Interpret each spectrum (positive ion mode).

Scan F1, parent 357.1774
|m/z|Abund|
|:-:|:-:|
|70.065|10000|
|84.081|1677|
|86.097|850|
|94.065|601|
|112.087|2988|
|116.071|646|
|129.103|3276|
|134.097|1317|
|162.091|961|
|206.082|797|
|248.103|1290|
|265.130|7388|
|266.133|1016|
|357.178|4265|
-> By mass alone: 129.103 C6H13N2O+, 112.087 C5H10N3+, 70.065 C4H8N+. Candidate ion formulas, none certain: C15H25N4O6+ 0.61. Top candidate: [M+H]+ of C15H24N4O6. RT = 38 s

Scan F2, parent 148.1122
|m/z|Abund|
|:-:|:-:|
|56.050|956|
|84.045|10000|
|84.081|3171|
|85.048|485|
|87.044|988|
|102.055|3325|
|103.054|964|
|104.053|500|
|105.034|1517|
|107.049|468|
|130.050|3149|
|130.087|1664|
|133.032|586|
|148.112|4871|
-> Ion formula probably C10H14N+. This spectrum alone may not be enough to confirm it. Much of the strong signal is not assigned to this ion. RT = 38 s

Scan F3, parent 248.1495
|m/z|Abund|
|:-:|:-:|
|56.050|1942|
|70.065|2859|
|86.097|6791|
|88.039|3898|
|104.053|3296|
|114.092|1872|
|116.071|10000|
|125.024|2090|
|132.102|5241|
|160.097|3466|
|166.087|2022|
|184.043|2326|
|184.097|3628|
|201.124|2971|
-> Neutral losses: C6H10O5 to 86.097. Likely formula C11H21NO5 ([M+H]+, ion C11H22NO5+). Class: Carboxylic acids and derivatives. RT = 43 s

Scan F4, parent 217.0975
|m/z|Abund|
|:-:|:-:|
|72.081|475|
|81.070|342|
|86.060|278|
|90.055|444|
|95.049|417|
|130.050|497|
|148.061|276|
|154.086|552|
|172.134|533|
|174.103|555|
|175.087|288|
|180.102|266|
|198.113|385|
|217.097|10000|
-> Neutral losses: C2H2O to 175.087. Ion formula probably C12H13N2O2+. This ion alone may not settle the call. RT = 44 s

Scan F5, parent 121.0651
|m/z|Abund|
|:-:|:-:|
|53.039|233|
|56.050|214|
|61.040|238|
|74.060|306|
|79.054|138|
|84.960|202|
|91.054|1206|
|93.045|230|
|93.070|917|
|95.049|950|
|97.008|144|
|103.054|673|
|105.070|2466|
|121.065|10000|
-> Neutral losses: H2O to 103.054, CO to 93.070, CH2O to 91.054. Assigned ions: 103.054 C8H7+, 95.049 C6H7O+, 93.070 C7H9+, 91.054 C7H7+, 79.054 C6H7+, 53.039 C4H5+. The ion is C8H9O+. Possibly formed in the source. RT = 47 s

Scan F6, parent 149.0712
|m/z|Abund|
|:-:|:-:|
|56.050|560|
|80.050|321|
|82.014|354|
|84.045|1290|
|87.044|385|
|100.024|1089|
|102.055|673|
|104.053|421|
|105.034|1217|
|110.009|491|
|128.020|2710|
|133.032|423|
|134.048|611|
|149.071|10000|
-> Ion formula probably C8H9N2O+. This spectrum alone may not be enough to confirm it. RT = 53 s

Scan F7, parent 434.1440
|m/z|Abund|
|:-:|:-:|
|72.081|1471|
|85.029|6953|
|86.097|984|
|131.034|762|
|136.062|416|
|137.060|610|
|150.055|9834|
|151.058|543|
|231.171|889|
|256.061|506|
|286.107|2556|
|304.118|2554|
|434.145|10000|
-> By mass alone: 86.097 C5H12N+, 85.029 C4H5O2+, 72.081 C4H10N+. RT = 54 s

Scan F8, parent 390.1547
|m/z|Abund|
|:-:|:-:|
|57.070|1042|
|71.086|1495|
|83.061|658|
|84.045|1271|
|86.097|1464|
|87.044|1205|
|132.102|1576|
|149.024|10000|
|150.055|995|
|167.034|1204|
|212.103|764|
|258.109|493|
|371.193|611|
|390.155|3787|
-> Ion formula probably C20H24NO7+. RT = 65 s

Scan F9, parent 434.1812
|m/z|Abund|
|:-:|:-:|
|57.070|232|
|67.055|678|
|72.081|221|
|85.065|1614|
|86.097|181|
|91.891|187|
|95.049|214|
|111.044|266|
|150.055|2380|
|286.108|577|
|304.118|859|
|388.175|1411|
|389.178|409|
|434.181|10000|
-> Neutral losses: CH2O2 to 388.175. Ion formula probably C22H28NO8+. RT = 77 s

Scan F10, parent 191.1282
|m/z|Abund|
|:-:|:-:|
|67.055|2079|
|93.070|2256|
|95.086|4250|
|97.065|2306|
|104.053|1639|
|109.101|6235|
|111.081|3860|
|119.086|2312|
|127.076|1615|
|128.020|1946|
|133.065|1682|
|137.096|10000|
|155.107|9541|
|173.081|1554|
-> Neutral losses: 2 H2O to 155.107, 3 H2O to 137.096. Ion formula probably C9H19O4+. This ion alone may not settle the call. RT = 79 s

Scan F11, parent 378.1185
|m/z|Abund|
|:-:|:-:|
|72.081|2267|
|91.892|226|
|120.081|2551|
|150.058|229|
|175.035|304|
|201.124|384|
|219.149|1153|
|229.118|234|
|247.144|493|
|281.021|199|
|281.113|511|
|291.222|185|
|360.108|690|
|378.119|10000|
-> Neutral losses: H2O to 360.108. By mass alone: 120.081 C8H10N+, 72.081 C4H10N+. RT = 91 s

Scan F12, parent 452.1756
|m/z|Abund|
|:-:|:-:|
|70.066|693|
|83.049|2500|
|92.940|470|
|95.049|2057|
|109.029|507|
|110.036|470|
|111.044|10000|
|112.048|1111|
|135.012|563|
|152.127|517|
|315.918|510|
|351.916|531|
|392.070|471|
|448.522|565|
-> By mass alone: 111.044 C6H7O2+, 95.049 C6H7O+, 83.049 C5H7O+. RT = 95 s

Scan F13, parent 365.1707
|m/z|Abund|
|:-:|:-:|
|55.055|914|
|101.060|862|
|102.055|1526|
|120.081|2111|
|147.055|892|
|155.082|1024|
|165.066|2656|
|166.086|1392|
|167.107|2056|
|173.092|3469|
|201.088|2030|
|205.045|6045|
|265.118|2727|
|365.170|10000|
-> Ion formula probably C18H25N2O6+. RT = 122 s

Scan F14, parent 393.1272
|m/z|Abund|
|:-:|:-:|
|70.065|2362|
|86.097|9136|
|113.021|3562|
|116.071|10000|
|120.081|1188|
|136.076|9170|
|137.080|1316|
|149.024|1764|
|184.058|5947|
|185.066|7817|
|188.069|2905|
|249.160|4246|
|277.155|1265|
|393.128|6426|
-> Likely formula C16H22N2O8 ([M+Na]+, ion C16H22N2NaO8+). This ion alone may not settle the call. RT = 133 s

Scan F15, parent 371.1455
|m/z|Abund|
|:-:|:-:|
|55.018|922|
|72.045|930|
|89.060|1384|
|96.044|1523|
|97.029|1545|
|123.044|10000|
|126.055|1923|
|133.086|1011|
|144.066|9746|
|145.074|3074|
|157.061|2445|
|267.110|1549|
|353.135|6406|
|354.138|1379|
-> Neutral losses: H2O to 353.135. Likely formula C16H22N2O8 ([M+H]+, ion C16H23N2O8+). RT = 133 s

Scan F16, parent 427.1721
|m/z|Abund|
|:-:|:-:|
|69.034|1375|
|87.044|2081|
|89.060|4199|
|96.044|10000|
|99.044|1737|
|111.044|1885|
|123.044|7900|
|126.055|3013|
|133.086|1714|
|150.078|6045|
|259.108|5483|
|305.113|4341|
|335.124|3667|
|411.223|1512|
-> By mass alone: 150.078 C6H8N5+, 123.044 C7H7O2+, 96.044 C5H6NO+. RT = 141 s

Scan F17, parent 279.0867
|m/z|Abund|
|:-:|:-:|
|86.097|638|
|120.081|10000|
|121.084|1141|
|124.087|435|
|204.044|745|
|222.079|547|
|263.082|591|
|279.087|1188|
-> By mass alone: 120.081 C8H10N+, 86.097 C5H12N+. RT = 156 s

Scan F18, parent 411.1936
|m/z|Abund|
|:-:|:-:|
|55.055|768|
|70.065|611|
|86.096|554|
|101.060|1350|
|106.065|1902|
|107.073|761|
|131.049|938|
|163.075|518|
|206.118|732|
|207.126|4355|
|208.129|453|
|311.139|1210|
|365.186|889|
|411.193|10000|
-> By mass alone: 106.065 C7H8N+, 101.060 C5H9O2+, 55.055 C4H7+. RT = 166 s

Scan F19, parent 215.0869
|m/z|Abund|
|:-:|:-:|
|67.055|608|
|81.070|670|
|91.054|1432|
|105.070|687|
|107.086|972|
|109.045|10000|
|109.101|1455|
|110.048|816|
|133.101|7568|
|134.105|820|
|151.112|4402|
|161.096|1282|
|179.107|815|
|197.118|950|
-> By mass alone: 109.101 C8H13+, 107.086 C8H11+, 91.054 C7H7+. RT = 199 s

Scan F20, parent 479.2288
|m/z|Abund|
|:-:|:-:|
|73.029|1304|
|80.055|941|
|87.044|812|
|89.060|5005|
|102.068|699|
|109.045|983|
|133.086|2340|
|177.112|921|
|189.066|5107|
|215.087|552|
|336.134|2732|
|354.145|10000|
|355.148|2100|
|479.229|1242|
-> Ion formula probably C26H31N4O5+. RT = 199 s

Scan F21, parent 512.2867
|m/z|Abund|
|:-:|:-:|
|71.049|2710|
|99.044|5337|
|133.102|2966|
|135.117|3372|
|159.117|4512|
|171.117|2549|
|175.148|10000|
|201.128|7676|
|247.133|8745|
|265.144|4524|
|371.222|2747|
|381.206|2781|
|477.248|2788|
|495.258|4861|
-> By mass alone: 159.117 C12H15+, 135.117 C10H15+, 99.044 C5H7O2+. Candidate ion formulas, none certain: C26H42NO9+ 0.71. RT = 200 s

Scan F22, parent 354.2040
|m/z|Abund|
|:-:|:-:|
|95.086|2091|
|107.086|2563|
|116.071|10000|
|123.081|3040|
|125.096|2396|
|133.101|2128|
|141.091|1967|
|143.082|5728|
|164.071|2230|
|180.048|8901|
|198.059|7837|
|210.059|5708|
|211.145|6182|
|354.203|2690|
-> By mass alone: 143.082 C6H11N2O2+, 123.081 C8H11O+, 116.071 C5H10NO2+. RT = 210 s

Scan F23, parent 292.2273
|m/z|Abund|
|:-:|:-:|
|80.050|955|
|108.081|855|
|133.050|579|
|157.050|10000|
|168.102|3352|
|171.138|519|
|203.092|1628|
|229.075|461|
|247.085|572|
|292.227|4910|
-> Fragment formulas: 168.102 C9H14NO2+, 108.081 C7H10N+, 80.050 C5H6N+. Ion formula probably C18H30NO2+. Much of the strong signal is not assigned to this ion. RT = 219 s

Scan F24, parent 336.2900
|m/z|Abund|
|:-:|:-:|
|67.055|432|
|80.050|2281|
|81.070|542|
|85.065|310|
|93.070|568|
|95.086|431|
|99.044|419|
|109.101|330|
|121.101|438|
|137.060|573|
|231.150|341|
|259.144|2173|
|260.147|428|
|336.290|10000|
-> Ion formula probably C21H38NO2+. RT = 229 s

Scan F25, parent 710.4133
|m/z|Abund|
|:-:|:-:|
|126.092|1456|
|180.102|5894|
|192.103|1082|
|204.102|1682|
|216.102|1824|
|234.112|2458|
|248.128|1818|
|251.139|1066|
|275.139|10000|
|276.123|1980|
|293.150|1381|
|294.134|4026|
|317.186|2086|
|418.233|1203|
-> By mass alone: 126.092 C7H12NO+. RT = 232 s

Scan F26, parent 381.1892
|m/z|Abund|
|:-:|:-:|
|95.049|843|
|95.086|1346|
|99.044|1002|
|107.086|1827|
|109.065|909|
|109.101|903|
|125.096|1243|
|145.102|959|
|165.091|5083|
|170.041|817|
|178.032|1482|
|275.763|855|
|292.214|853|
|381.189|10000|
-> Ion formula probably C18H30NaO7+. This spectrum alone may not be enough to confirm it. RT = 242 s

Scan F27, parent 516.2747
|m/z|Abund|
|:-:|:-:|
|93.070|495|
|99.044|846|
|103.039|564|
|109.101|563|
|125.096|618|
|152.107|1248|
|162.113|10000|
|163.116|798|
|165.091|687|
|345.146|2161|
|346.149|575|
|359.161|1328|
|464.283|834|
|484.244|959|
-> By mass alone: 162.113 C7H16NO3+, 152.107 C9H14NO+, 99.044 C5H7O2+. RT = 244 s

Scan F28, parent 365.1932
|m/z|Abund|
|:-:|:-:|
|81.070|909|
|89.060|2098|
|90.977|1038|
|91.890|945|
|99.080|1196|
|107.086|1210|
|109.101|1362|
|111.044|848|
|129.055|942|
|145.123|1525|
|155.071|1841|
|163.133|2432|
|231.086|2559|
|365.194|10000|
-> Ion formula probably C18H30NaO6+. This ion alone may not settle the call. RT = 244 s

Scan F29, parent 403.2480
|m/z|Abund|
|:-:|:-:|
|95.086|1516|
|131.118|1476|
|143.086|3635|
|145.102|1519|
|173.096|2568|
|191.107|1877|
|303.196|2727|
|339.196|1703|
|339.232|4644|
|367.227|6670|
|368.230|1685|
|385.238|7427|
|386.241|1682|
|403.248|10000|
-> Neutral losses: H2O to 385.238, 2 H2O to 367.227, CH2O2 + H2O to 339.232. Likely formula C24H34O5 ([M+H]+, ion C24H35O5+). Class: Steroids and steroid derivatives. RT = 252 s.
Candidates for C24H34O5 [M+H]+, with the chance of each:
- Dehydrocholic acid, CC(CCC(=O)O)C1CCC2C3C(=O)CC4CC(=O)CCC4(C)C3CC(=O)C12C 0.14
- other 0.86

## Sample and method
Organism: Homo sapiens
Instrument: Q Exactive
Study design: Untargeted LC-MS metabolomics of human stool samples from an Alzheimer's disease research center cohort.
Sample metadata: material: stool
Dataset: U19 Stanford ADRC Samples
Tags: metabolomics, stool samples
